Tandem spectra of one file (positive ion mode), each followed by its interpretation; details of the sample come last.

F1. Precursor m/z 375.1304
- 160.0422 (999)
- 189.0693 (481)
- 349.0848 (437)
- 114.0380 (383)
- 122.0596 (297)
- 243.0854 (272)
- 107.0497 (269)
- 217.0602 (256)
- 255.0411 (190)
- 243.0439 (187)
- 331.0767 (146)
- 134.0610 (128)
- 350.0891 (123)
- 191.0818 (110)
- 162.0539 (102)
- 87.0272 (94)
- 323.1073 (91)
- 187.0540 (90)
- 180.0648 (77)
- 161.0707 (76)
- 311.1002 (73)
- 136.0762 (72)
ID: Ion formula C17H19N4O6+; adduct and structure open. A better scan would help confirm this. It comes off at 192 s.

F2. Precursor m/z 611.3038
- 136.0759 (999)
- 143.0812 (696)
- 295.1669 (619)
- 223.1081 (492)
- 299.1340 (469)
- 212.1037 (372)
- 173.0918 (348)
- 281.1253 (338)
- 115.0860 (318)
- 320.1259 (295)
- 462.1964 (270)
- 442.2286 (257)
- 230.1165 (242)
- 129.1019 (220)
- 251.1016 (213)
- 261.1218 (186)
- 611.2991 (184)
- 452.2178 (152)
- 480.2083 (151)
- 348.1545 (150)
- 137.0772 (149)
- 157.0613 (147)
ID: Tentative composition C27H43N6O10+. Likely class: Polypeptides. Confidence 0.89. It comes off at 189 s.
Annotated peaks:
  115.0860 = C5H11N2O+
  129.1019 = C6H13N2O+
  136.0759 = C8H10NO+
  143.0812 = C6H11N2O2+
  157.0613 = C6H9N2O3+
  173.0918 = C7H13N2O3+
  212.1037 = C9H14N3O3+
  223.1081 = C11H15N2O3+
  230.1165 = C12H14N4O+•
  261.1218 = C12H15N5O2+•
  281.1253 = C12H17N4O4+
  295.1669 = C16H19N6+
  348.1545 = C17H22N3O5+
  442.2286 = C19H32N5O7+ loss of C8H11NO3
  452.2178 = C25H30N3O5+ loss of C2H13N3O5
  462.1964 = C18H30N4O10+•
  480.2083 = C21H30N5O8+ loss of C6H13NO2
  611.2991 = C27H43N6O10+ precursor

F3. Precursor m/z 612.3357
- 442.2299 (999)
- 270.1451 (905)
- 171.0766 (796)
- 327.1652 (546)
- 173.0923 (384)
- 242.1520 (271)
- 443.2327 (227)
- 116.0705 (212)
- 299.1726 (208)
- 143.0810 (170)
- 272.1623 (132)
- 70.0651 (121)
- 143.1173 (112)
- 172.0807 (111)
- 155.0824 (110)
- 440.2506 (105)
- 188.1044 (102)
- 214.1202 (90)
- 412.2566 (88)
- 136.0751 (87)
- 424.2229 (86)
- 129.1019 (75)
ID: Tentative composition C27H46N7O9+. Confidence 0.69. It comes off at 192 s.
Annotated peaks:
  70.0651 = C4H8N+
  116.0705 = C5H10NO2+
  129.1019 = C6H13N2O+
  136.0751 = C8H10NO+
  143.0810 = C6H11N2O2+
  143.1173 = C7H15N2O+
  155.0824 = C7H11N2O2+
  171.0766 = C7H11N2O3+
  173.0923 = C7H13N2O3+
  270.1451 = C12H20N3O4+
  272.1623 = C13H18N7+
  299.1726 = C15H25NO5+•
  327.1652 = C13H27O9+
  424.2229 = C24H30N3O4+ loss of C3H16N4O5
  440.2506 = C20H34N5O6+ loss of C7H12N2O3
  442.2299 = C19H32N5O7+ loss of C8H14N2O2

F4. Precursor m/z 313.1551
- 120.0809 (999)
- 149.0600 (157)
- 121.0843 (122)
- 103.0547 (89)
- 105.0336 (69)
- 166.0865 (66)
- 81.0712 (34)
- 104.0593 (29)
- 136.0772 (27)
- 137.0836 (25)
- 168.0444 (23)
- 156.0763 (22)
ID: Tentatively Phe-Phe, NC(Cc1ccccc1)C(=O)NC(Cc1ccccc1)C(=O)O or a related isomer (C18H20N2O3, [M+H]+). Likely class: Carboxylic acids and derivatives. Confidence 0.64. It comes off at 204 s.
Annotated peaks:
  103.0547 = C8H7+
  105.0336 = C7H5O+
  120.0809 = C8H10N+ loss of C10H11NO3
  149.0600 = C9H9O2+ loss of C9H12N2O
  166.0865 = C9H12NO2+ loss of C9H9NO
Chance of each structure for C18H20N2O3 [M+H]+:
  Phe-Phe, NC(Cc1ccccc1)C(=O)NC(Cc1ccccc1)C(=O)O 0.64
  NC(Cc1ccccc1)C(=O)NCCOC(=O)c1ccccc1 (in silico) 0.04
  none of these 0.32

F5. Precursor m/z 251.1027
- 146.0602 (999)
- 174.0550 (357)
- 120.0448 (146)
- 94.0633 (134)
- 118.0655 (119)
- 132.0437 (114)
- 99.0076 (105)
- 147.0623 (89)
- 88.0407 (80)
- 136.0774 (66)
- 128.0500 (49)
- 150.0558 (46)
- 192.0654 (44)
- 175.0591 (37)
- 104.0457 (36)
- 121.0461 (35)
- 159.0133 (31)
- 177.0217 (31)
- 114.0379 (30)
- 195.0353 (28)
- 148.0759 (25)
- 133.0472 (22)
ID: [M+H]+ of C12H14N2O4, probably 2-acetamido-4-(2-aminophenyl)-4-oxobutanoic acid, CC(=O)NC(CC(=O)c1ccccc1N)C(=O)O. Likely class: Organooxygen compounds. Confidence 0.85. It comes off at 187 s.
Annotated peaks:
  99.0076 = C4H3O3+ loss of C8H12N2O
  118.0655 = C8H8N+ loss of C4H7NO4
  120.0448 = C7H6NO+ (piece *C(=O)c1ccccc1N)
  128.0500 = C9H6N+ loss of C3H9NO4
  132.0437 = C8H6NO+ loss of C4H9NO3
  146.0602 = C9H8NO+ loss of C3H7NO3
  150.0558 = C8H8NO2+ loss of C4H7NO2
  174.0550 = C10H8NO2+ loss of C2H7NO2
  192.0654 = C10H10NO3+ (piece *C(CC(=O)c1ccccc1N)C(=O)O)
Chance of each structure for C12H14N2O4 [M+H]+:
  2-acetamido-4-(2-aminophenyl)-4-oxobutanoic acid, CC(=O)NC(CC(=O)c1ccccc1N)C(=O)O 0.85
  none of these 0.15

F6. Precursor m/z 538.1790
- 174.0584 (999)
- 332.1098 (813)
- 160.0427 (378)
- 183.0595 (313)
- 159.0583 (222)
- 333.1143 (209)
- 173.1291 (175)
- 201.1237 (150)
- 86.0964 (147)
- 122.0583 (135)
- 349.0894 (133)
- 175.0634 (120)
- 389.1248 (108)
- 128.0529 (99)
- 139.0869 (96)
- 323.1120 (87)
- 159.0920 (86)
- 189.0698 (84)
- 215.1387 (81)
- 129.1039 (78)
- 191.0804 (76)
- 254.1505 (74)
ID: C23H32N5O6S2+; most likely C23H31N5O6S2 as [M+H]+. No structure assigned. Confidence 0.89. It comes off at 210 s.
Annotated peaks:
  86.0964 = C5H12N+
  128.0529 = C6H10NS+
  139.0869 = C7H11N2O+
  159.0583 = C6H11N2OS+
  159.0920 = C10H11N2+
  160.0427 = C6H10NO2S+
  173.1291 = C8H17N2O2+
  174.0584 = C7H12NO2S+
  201.1237 = C9H17N2O3+
  215.1387 = C10H19N2O3+
  254.1505 = C12H20N3O3+
Chance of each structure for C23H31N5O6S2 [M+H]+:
  CC1(C)SC(CNC(=O)C2N3C(=O)C(NC(=O)C(N)c4ccc(O)cc4)C3SC2(C)C)NC1C(=O)O (in silico) 0.23
  none of these 0.77

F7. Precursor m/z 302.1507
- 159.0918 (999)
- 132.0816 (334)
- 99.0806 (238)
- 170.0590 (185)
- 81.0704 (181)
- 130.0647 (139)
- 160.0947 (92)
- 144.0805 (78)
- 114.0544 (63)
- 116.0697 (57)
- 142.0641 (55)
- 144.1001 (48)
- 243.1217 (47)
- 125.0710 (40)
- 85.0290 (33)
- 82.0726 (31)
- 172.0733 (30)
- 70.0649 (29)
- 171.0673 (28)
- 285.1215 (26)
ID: Likely trp-pro, NC(Cc1c[nH]c2ccccc12)C(=O)N1CCCC1C(=O)O or a close isomer (C16H19N3O3, [M+H]+). Likely class: Carboxylic acids and derivatives. Confidence 0.82. It comes off at 185 s.
Annotated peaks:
  81.0704 = C6H9+
  99.0806 = C6H11O+
  114.0544 = C5H8NO2+ loss of C11H12N2O
  116.0697 = C5H10NO2+ loss of C11H10N2O
  125.0710 = C6H9N2O+ loss of C10H11NO2
  130.0647 = C9H8N+ loss of C7H12N2O3
  132.0816 = C9H10N+ loss of C7H10N2O3
  144.0805 = C10H10N+ loss of C6H10N2O3
  159.0918 = C10H11N2+ loss of C6H9NO3
  170.0590 = C11H8NO+ loss of C5H12N2O2
Chance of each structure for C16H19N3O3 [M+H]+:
  trp-pro, NC(Cc1c[nH]c2ccccc12)C(=O)N1CCCC1C(=O)O 0.82
  none of these 0.18

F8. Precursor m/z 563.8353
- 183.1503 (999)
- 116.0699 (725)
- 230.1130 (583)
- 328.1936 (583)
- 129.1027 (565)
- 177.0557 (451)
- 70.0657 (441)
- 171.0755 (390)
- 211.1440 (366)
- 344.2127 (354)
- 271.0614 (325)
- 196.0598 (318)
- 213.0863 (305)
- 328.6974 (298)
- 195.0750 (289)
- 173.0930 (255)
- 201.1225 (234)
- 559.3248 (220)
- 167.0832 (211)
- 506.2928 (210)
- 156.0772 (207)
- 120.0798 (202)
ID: Fragments with one fitting formula: 156.0772 C6H10N3O2+, 129.1027 C6H13N2O+. It comes off at 204 s.

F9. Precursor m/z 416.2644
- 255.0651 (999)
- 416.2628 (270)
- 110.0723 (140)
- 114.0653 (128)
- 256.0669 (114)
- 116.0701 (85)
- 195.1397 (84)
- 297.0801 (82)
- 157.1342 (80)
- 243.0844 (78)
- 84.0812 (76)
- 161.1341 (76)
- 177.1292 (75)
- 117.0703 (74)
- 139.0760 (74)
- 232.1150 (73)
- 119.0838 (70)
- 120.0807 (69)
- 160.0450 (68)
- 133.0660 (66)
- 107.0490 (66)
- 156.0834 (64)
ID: Fragments with one fitting formula: 120.0807 C8H10N+, 117.0703 C9H9+, 107.0490 C7H7O+, 84.0812 C5H10N+. It comes off at 206 s.

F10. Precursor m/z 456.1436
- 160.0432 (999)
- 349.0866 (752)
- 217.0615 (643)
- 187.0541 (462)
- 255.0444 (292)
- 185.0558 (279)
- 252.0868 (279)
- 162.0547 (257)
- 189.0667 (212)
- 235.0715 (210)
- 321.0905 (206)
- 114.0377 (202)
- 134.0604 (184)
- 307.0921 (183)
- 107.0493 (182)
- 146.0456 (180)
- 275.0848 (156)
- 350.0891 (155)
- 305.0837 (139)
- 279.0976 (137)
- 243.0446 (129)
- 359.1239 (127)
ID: Tentative composition C19H26N3O8S+. Confidence 0.65. It comes off at 183 s.
Annotated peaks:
  107.0493 = C7H7O+
  114.0377 = C5H8NS+
  134.0604 = C8H8NO+
  146.0456 = C5H8NO4+
  160.0432 = C6H10NO2S+
  162.0547 = C9H8NO2+
  185.0558 = C7H9N2O4+
  189.0667 = C10H9N2O2+
  217.0615 = C11H9N2O3+
  235.0715 = C11H11N2O4+
  252.0868 = C12H14NO5+
  255.0444 = C10H11N2O4S+
  275.0848 = C14H15N2O2S+ loss of C5H11NO6
  279.0976 = C13H15N2O5+ loss of C6H11NO3S
  305.0837 = C16H17O4S+ loss of C3H9N3O4
  307.0921 = C14H15N2O6+ loss of C5H11NO2S
  321.0905 = C15H17N2O4S+ loss of C4H9NO4
  359.1239 = C18H19N2O6+ loss of CH7NO2S

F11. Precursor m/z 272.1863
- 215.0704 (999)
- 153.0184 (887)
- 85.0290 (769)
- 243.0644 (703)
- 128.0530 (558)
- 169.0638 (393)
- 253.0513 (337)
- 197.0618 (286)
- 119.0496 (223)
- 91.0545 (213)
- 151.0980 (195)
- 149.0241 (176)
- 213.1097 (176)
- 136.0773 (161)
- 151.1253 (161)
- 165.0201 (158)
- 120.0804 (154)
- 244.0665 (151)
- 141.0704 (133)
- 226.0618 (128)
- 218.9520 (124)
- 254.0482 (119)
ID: Tentative composition C14H26NO4+. A better scan would help confirm this. It comes off at 198 s.

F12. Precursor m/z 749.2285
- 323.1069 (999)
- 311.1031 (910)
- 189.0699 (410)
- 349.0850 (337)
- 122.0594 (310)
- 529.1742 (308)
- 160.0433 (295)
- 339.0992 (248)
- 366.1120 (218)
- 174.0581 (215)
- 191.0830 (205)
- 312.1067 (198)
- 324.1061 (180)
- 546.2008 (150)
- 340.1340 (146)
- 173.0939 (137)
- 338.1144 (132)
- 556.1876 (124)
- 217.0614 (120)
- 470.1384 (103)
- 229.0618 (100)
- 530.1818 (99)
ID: C32H41N6O11S2+; most likely C32H40N6O11S2 as [M+H]+. No structure assigned. Confidence 0.89. It comes off at 195 s.
Annotated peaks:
  122.0594 = C7H8NO+
  160.0433 = C6H10NO2S+
  173.0939 = C10H11N3+•
  174.0581 = C7H12NO2S+
  217.0614 = C11H9N2O3+
Chance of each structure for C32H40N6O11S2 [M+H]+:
  CC1(C)SC(C(NC(=O)C(NC(=O)C(NC(=O)C(N)c2ccc(O)cc2)C2NC(C(=O)O)C(C)(C)S2)c2ccc(O)cc2)C(=O)O)NC1C(=O)O 0.35
  CC1(C)SC(CNC(=O)C(NC(=O)C(NC(=O)C(NC(=O)O)c2ccc(O)cc2)C2NC(C(=O)O)C(C)(C)S2)c2ccc(O)cc2)NC1C(=O)O (in silico) 0.06
  CC1(C)SC(CN(C(=O)O)C(=O)C(NC(=O)C(NC(=O)C(N)c2ccc(O)cc2)C2NC(C(=O)O)C(C)(C)S2)c2ccc(O)cc2)NC1C(=O)O (in silico) 0.03
  none of these 0.56

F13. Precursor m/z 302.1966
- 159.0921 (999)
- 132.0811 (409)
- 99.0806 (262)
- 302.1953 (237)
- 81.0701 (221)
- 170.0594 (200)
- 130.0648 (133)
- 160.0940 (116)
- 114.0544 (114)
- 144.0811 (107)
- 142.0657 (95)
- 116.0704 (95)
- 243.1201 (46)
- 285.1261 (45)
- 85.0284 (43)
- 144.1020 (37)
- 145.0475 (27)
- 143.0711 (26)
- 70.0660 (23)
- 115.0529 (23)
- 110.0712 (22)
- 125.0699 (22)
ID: Tentative composition C15H28NO5+. A better scan would help confirm this. It comes off at 186 s.

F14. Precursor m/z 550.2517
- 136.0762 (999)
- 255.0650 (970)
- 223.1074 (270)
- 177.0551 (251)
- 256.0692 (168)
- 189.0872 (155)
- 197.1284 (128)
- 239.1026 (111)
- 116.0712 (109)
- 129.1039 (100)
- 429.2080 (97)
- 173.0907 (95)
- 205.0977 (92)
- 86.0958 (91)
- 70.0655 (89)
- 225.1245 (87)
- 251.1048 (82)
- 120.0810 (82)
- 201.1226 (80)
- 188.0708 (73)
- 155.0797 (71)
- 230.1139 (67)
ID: C25H36N5O9+; most likely C25H35N5O9 as [M+H]+. No structure assigned. Confidence 0.77. It comes off at 196 s.
Annotated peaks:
  70.0655 = C4H8N+
  86.0958 = C5H12N+
  116.0712 = C5H10NO2+
  120.0810 = C8H10N+
  136.0762 = C8H10NO+
  177.0551 = C10H9O3+
  188.0708 = C11H10NO2+
  189.0872 = C7H13N2O4+
  197.1284 = C10H17N2O2+
  201.1226 = C9H17N2O3+
  205.0977 = C11H13N2O2+
  223.1074 = C11H15N2O3+
  230.1139 = C9H16N3O4+
  239.1026 = C11H15N2O4+
  255.0650 = C15H11O4+

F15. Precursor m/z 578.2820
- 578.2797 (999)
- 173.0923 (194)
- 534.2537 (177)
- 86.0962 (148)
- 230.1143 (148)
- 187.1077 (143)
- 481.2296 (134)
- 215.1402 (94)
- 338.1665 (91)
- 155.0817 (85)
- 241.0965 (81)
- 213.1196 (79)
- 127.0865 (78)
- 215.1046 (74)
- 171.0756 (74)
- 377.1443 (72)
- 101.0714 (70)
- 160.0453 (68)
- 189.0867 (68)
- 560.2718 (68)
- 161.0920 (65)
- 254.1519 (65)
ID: Tentative composition C25H41N5NaO9+. Another ion of the same compound would help confirm this. Confidence 0.68. It comes off at 203 s.
Annotated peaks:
  86.0962 = C5H12N+
  101.0714 = C4H9N2O+
  127.0865 = C6H11N2O+
  155.0817 = C7H11N2O2+
  161.0920 = C6H13N2O3+
  171.0756 = C7H11N2O3+
  173.0923 = C7H13N2O3+
  187.1077 = C8H15N2O3+
  189.0867 = C7H13N2O4+
  213.1196 = C5H17N4O5+
  215.1046 = C12H16NaO2+
  215.1402 = C13H20NaO+
  241.0965 = C14H13N2O2+
  254.1519 = C15H21NNaO+
  338.1665 = C11H24N5O7+
  377.1443 = C17H24NNaO7+•
  481.2296 = C22H33N4O8+ loss of C3H8NNaO
  534.2537 = C23H37N5NaO8+ loss of C2H4O
  578.2797 = C25H41N5NaO9+ precursor

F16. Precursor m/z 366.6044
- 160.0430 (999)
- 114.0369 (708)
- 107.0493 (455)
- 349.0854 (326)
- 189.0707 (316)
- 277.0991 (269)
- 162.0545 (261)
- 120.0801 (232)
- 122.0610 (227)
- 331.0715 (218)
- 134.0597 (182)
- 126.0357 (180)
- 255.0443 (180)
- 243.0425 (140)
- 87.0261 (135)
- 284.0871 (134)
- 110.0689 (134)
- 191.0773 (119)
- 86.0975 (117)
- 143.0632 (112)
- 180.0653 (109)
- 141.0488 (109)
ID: Fragments with one fitting formula: 134.0597 C8H8NO+, 107.0493 C7H7O+. It comes off at 195 s.

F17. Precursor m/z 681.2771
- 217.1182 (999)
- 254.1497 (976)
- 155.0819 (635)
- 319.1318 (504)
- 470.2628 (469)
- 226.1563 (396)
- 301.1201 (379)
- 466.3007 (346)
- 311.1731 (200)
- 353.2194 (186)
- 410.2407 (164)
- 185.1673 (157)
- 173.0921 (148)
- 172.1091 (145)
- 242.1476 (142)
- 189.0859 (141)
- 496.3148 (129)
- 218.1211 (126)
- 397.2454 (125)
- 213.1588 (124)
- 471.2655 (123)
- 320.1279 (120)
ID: Fragments with one fitting formula: 173.0921 C7H13N2O3+, 155.0819 C7H11N2O2+. It comes off at 206 s.

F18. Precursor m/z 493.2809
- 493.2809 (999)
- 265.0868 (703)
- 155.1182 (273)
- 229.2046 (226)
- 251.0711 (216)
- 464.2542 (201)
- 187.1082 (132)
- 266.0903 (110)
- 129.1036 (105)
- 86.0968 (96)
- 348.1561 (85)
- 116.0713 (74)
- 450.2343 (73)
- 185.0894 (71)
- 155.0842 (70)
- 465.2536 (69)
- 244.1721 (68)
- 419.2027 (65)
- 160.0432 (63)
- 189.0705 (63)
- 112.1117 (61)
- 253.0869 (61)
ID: Tentatively O=C1CC2NCCCNCCCCN(CCCN1)C(=O)C1c3c(cccc32)OC1c1ccc(O)cc1 or a related isomer (C28H36N4O4, [M+H]+). Confidence 0.50. It comes off at 194 s.
Annotated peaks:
  86.0968 = C5H12N+
  112.1117 = C7H14N+
  116.0713 = C5H10NO2+
  155.1182 = C8H15N2O+
  187.1082 = C8H15N2O3+
  189.0705 = C15H9+
  251.0711 = C16H11O3+
  253.0869 = C16H13O3+
  265.0868 = C17H13O3+
  464.2542 = C27H34N3O4+ loss of CH3N
  493.2809 = C28H37N4O4+ precursor
Chance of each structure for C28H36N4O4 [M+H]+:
  O=C1C2c3cc(ccc3OC2c2ccc(O)cc2)C2CC(O)=NCCCN1CCCCNCCCN2 0.27
  O=C1CC2NCCCNCCCCN(CCCN1)C(=O)C=Cc1ccc(O)c(c1)Oc1ccc2cc1 0.15
  O=C1CC2NCCCNCCCCN(CCCN1)C(=O)C1c3c(cccc32)OC1c1ccc(O)cc1 0.14
  none of these 0.44

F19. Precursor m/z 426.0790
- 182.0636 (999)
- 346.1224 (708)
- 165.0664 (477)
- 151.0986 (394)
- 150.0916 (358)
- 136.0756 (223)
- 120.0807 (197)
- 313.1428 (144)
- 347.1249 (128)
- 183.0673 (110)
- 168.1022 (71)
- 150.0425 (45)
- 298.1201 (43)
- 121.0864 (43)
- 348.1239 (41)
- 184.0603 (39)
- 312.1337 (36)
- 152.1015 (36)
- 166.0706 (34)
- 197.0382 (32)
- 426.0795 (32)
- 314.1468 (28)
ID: C17H20N3O6S2+; most likely C17H19N3O6S2 as [M+H]+. No structure assigned. Confidence 0.75. It comes off at 197 s.
Annotated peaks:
  120.0807 = C8H10N+
  136.0756 = C8H10NO+
  150.0916 = C9H12NO+
  151.0986 = C9H13NO+•
  165.0664 = C8H9N2O2+
  168.1022 = C9H14NO2+
  182.0636 = C9H12NOS+
  313.1428 = C17H19N3O3+•
  346.1224 = C17H20N3O3S+ loss of SO3
  426.0795 = C17H20N3O6S2+ precursor

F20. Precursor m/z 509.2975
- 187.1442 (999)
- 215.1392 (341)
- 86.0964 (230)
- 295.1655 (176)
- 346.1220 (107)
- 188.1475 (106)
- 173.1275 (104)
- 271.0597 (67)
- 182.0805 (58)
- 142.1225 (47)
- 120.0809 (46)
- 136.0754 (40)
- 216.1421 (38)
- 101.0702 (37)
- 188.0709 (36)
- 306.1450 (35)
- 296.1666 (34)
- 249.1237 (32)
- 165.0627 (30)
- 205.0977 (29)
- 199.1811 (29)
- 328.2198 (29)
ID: C25H41N4O7+; most likely C25H40N4O7 as [M+H]+. No structure assigned. Likely class: Polypeptides. Confidence 0.85. It comes off at 200 s.
Annotated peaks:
  86.0964 = C5H12N+
  120.0809 = C8H10N+
  136.0754 = C8H10NO+
  142.1225 = C8H16NO+
  173.1275 = C8H17N2O2+
  182.0805 = C9H12NO3+
  187.1442 = C9H19N2O2+
  215.1392 = C10H19N2O3+
  271.0597 = C15H11O5+
  295.1655 = C15H23N2O4+

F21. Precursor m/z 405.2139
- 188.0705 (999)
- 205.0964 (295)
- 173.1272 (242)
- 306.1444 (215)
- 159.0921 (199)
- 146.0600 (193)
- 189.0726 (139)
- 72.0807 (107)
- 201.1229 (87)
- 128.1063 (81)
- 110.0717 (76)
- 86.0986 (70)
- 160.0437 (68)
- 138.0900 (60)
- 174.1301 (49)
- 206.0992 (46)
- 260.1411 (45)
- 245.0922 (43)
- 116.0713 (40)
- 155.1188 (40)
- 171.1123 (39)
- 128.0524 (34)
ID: Likely CC(C)C(N)C(=O)NC(C(=O)NC(Cc1c[nH]c2ccccc12)C(=O)O)C(C)O or a close isomer (C20H28N4O5, [M+H]+). Likely class: Polypeptides. Confidence 0.73. It comes off at 196 s.
Annotated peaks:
  72.0807 = C4H10N+
  110.0717 = C5H8N3+
  116.0713 = C5H10NO2+
  128.1063 = C7H14NO+
  146.0600 = C9H8NO+
  155.1188 = C8H15N2O+
  159.0921 = C10H11N2+
  188.0705 = C11H10NO2+
  201.1229 = C9H17N2O3+
  205.0964 = C11H13N2O2+
  245.0922 = C13H13N2O3+ loss of C7H16N2O2
  306.1444 = C15H20N3O4+ loss of C5H9NO
Chance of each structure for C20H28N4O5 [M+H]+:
  CC(C)C(N)C(=O)NC(C(=O)NC(Cc1c[nH]c2ccccc12)C(=O)O)C(C)O 0.73
  none of these 0.27

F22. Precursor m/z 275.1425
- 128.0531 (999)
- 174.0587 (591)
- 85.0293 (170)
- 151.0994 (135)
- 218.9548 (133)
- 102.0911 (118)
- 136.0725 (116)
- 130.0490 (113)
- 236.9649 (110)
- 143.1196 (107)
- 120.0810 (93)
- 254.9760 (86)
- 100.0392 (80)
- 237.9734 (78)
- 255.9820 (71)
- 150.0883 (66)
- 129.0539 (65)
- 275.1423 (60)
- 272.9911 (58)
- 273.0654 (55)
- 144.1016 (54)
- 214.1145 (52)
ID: Fragments with one fitting formula: 144.1016 C7H14NO2+, 102.0911 C5H12NO+, 100.0392 C4H6NO2+. Ranked ion formulas (unconfirmed): C12H23N2O3S+ (46% of fragment height). It comes off at 197 s.

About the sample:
Species: Acinonyx jubatus
Acquired on: maXis
Study design: Fecal metabolomes of captive cheetahs were profiled during a planned diet change, as part of a study of cheetah liver necrosis syndrome.
Preparation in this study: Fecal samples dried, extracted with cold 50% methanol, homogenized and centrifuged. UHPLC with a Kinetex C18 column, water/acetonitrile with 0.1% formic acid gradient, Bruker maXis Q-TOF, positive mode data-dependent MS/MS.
Sample: material: feces; treatment: beef-only diet; method: C18 UHPLC, maXis Q-TOF, positive mode; extract: 50% methanol
Project: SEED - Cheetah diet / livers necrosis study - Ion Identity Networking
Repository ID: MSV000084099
